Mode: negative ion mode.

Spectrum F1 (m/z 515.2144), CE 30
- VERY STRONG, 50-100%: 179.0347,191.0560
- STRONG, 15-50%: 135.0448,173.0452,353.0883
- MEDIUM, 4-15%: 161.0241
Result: Ranked ion formulas (unconfirmed): C24H35O12-, score 0.94. If right, neutral C24H36O12, [M-H]-. Under C24H35O12-: assigned ions: 353.0883 C16H17O9-, 191.0560 C7H11O6-, 179.0347 C9H7O4-, 173.0452 C7H9O5-, 161.0241 C9H5O3-, 135.0448 C8H7O2-. The spectrum may be mixed. It comes off at 3.8 min.

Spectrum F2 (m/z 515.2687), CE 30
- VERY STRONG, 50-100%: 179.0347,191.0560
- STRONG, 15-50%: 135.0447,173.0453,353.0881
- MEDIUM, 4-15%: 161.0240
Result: Likely multiply charged ion. Another ion of the same compound would help confirm this. Confidence 0.90. The spectrum may be mixed. It comes off at 3.8 min.

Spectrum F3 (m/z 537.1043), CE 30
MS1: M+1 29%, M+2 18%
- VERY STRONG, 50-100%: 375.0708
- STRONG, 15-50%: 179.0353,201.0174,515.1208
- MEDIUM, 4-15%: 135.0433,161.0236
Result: Likely 3,4-di-O-caffeoylquinic acid, O=C(C=Cc1ccc(O)c(O)c1)OC1CC(O)(C(=O)O)CC(O)C1OC(=O)C=Cc1ccc(O)c(O)c1 (C25H24O12, [M+Na-2H]-). Likely class: Organooxygen compounds. Another ion of the same compound would help confirm this. Confidence 0.73. It comes off at 3.9 min.
Peaks:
  201.0174 C9H6NaO4-
  179.0353 C9H7O4- caffeate
  161.0236 C9H5O3- (piece *C(=O)C=Cc1ccc(O)c(O)c1)
  135.0433 C6H8NaO2-

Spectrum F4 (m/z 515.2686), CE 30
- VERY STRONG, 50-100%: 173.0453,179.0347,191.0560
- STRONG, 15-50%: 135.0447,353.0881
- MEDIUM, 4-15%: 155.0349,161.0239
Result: Likely multiply charged ion. Another ion of the same compound would help confirm this. Confidence 0.90. The spectrum may be mixed. It comes off at 3.9 min.

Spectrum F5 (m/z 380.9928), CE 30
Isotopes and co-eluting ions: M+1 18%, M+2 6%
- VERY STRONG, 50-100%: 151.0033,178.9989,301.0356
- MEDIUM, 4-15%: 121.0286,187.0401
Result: Tentatively quercetin 3'-sulfate, O=c1c(O)c(-c2ccc(O)c(OS(=O)(=O)O)c2)oc2cc(O)cc(O)c12 or a related isomer (C15H10O10S, [M-H]-). Confidence 0.52. It comes off at 4.0 min.
Ranked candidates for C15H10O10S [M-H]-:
  30% Quercetin 3-O-sulfate, O=c1c(OS(=O)(=O)O)c(-c2ccc(O)c(O)c2)oc2cc(O)cc(O)c12
  19% quercetin 3'-sulfate, O=c1c(O)c(-c2ccc(O)c(OS(=O)(=O)O)c2)oc2cc(O)cc(O)c12
  11% O=c1c(O)c(-c2ccc(OS(=O)(=O)O)c(O)c2)oc2cc(O)cc(O)c12
  40% none of these
Peaks:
  301.0356 C15H9O7- loss of SO3
  187.0401 C11H7O3- loss of C4H2O7S
  121.0286 C7H5O2-

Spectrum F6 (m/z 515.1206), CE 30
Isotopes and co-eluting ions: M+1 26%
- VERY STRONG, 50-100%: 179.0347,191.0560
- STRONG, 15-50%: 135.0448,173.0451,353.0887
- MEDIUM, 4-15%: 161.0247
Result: Likely 3,4-di-O-caffeoylquinic acid, O=C(C=Cc1ccc(O)c(O)c1)OC1CC(O)(C(=O)O)CC(O)C1OC(=O)C=Cc1ccc(O)c(O)c1 (C25H24O12, [M-H]-). Likely class: Organooxygen compounds. Confidence 0.70. It comes off at 4.2 min.
Ranked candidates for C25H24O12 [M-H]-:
  70% 3,4-di-O-caffeoylquinic acid, O=C(C=Cc1ccc(O)c(O)c1)OC1CC(O)(C(=O)O)CC(O)C1OC(=O)C=Cc1ccc(O)c(O)c1
  5% Isochlorogenic acid A, O=C(C=Cc1ccc(O)c(O)c1)OC1CC(O)(C(=O)O)CC(OC(=O)C=Cc2ccc(O)c(O)c2)C1O
  25% none of these
Peaks:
  353.0887 C16H17O9- loss of C9H6O3
  191.0560 C7H11O6- quinate
  179.0347 C9H7O4- caffeate
  173.0451 C7H9O5-
  161.0247 C9H5O3- (piece *C(=O)C=Cc1ccc(O)c(O)c1)
  135.0448 C8H7O2- (piece *C=Cc1ccc(O)c(O)c1)

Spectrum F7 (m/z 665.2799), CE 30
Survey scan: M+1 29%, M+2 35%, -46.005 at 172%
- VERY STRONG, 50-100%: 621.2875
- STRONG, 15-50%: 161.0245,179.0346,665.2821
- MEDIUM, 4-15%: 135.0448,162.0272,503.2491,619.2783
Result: Composition C33H45O14-; not identified further. It comes off at 4.2 min.

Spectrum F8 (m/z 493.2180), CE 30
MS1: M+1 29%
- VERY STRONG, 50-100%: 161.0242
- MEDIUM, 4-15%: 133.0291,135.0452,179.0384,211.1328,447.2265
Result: Ranked ion formulas (unconfirmed): C28H33N2O4S-, score 0.60. If right, neutral C28H34N2O4S, [M-H]-. Under C28H33N2O4S-: fragment formulas: 447.2265 C27H31N2O4-, 211.1328 C12H19O3-, 179.0384 C6H11O4S-, 161.0242 C9H5O3-, 135.0452 C8H7O2-, 133.0291 C8H5O2-. It comes off at 4.3 min.

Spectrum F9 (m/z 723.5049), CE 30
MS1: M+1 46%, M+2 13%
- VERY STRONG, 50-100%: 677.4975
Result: Losses from the precursor: CH2O2 to 677.4975. It comes off at 4.3 min.

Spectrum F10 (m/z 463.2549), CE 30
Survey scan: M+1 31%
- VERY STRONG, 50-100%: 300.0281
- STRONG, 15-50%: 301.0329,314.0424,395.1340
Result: Tentative composition C22H39O10-. A better scan would help confirm this. Some main peaks are unassigned, so the spectrum may be mixed. It comes off at 4.4 min.

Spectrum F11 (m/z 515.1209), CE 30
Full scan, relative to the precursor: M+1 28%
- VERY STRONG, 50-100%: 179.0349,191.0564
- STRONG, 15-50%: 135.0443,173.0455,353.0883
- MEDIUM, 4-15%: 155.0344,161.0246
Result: Likely 3,4-di-O-caffeoylquinic acid, O=C(C=Cc1ccc(O)c(O)c1)OC1CC(O)(C(=O)O)CC(O)C1OC(=O)C=Cc1ccc(O)c(O)c1 (C25H24O12, [M-H]-). Likely class: Organooxygen compounds. Confidence 0.70. It comes off at 4.4 min.
Ranked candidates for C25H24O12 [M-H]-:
  70% 3,4-di-O-caffeoylquinic acid, O=C(C=Cc1ccc(O)c(O)c1)OC1CC(O)(C(=O)O)CC(O)C1OC(=O)C=Cc1ccc(O)c(O)c1
  5% Isochlorogenic acid A, O=C(C=Cc1ccc(O)c(O)c1)OC1CC(O)(C(=O)O)CC(OC(=O)C=Cc2ccc(O)c(O)c2)C1O
  25% none of these
Peaks:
  353.0883 C16H17O9- loss of C9H6O3
  191.0564 C7H11O6- quinate
  179.0349 C9H7O4- caffeate
  173.0455 C7H9O5-
  161.0246 C9H5O3- (piece *C(=O)C=Cc1ccc(O)c(O)c1)
  155.0344 C7H7O4-
  135.0443 C8H7O2- (piece *C=Cc1ccc(O)c(O)c1)

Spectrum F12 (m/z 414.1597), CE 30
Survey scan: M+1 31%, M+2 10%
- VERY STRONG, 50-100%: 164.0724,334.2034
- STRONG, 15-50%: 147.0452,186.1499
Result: Likely formula C19H29NO7S ([M-H]-, ion C19H28NO7S-). Likely class: Carboxylic acids and derivatives. Confidence 0.89. It comes off at 4.4 min.
Ranked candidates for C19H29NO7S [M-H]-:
  14% O=C(CCCCCCCCCOS(=O)(=O)O)NC(Cc1ccccc1)C(=O)O (in silico)
  86% none of these
Peaks:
  334.2034 C19H28NO4- loss of SO3
  186.1499 C10H20NO2-
  164.0724 C9H10NO2-
  147.0452 C9H7O2-

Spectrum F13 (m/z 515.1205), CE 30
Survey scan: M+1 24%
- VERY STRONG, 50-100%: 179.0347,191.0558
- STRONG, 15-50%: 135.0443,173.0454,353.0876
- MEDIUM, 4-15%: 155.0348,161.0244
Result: Likely 3,4-di-O-caffeoylquinic acid, O=C(C=Cc1ccc(O)c(O)c1)OC1CC(O)(C(=O)O)CC(O)C1OC(=O)C=Cc1ccc(O)c(O)c1 (C25H24O12, [M-H]-). Confidence 0.70. It comes off at 4.4 min.
Ranked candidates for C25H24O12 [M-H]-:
  70% 3,4-di-O-caffeoylquinic acid, O=C(C=Cc1ccc(O)c(O)c1)OC1CC(O)(C(=O)O)CC(O)C1OC(=O)C=Cc1ccc(O)c(O)c1
  5% Isochlorogenic acid A, O=C(C=Cc1ccc(O)c(O)c1)OC1CC(O)(C(=O)O)CC(OC(=O)C=Cc2ccc(O)c(O)c2)C1O
  25% none of these
Peaks:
  353.0876 C16H17O9- loss of C9H6O3
  191.0558 C7H11O6- quinate
  179.0347 C9H7O4- caffeate
  173.0454 C7H9O5-
  161.0244 C9H5O3- (piece *C(=O)C=Cc1ccc(O)c(O)c1)
  155.0348 C7H7O4-
  135.0443 C8H7O2- (piece *C=Cc1ccc(O)c(O)c1)

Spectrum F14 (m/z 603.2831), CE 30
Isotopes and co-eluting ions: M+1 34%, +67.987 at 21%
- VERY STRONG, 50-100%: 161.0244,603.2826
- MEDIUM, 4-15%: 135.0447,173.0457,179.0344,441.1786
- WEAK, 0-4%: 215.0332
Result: Tentative composition C32H43O11-. Confidence 0.68. It comes off at 4.5 min.
Peaks:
  603.2826 C32H43O11- (precursor)
  179.0344 C9H7O4-
  173.0457 C7H9O5-
  161.0244 C9H5O3-
  135.0447 C8H7O2-

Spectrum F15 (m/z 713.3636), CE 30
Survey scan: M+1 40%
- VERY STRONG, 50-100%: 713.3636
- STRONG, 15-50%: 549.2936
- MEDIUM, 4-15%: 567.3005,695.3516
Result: Likely formula C32H58O17 ([M-H]-, ion C32H57O17-). A better scan would help confirm this. Confidence 0.75. It comes off at 4.5 min.
Ranked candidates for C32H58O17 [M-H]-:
  43% CCCC(CCCCCCCCCC(=O)O)OC1OC(CO)C(O)C(O)C1OC1OC(CO)C(O)C(O)C1OC1OC(C)C(O)C(O)C1O
  16% CCCC(CCCCCCCC(O)CC(=O)O)OC1OC(C)C(O)C(O)C1OC1OC(CO)C(O)C(O)C1OC1OC(C)C(O)C(O)C1O
  41% none of these
Peaks:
  713.3636 C32H57O17- (precursor)
  695.3516 C32H55O16- loss of H2O
  567.3005 C26H47O13- loss of C6H10O4
  549.2936 C26H45O12- loss of C6H12O5

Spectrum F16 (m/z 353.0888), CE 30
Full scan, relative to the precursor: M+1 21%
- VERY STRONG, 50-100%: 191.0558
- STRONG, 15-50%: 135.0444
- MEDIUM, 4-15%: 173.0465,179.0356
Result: Likely Chlorogenic Acid, O=C(C=Cc1ccc(O)c(O)c1)OC1CC(O)(C(=O)O)CC(O)C1O (C16H18O9, [M-H]-). Likely class: Cinnamic acids and derivatives. Confidence 0.85. It comes off at 4.5 min.
Ranked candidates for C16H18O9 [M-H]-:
  85% Chlorogenic Acid, O=C(C=Cc1ccc(O)c(O)c1)OC1CC(O)(C(=O)O)CC(O)C1O
  4% Cryptochlorogenic acid, O=C(C=Cc1ccc(O)c(O)c1)OC1C(O)CC(O)(C(=O)O)CC1O
  11% none of these
Peaks:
  191.0558 C7H11O6- quinate
  179.0356 C9H7O4- caffeate
  135.0444 C8H7O2- (piece *C=Cc1ccc(O)c(O)c1)

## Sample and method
Organism: Ipomoea batatas
Instrument: Shimadzu LCMS-9030
Sample metadata: material: leaves; method: reversed-phase C18, negative mode, Shimadzu LCMS-9030 qTOF; extract: 80% methanol; strain: Blesbok; sample source: leaves Biological Replication
Title: Metabolomic profiles of sweet potato (Ipomoea batatas) cultivars: Insights into biochemical differences
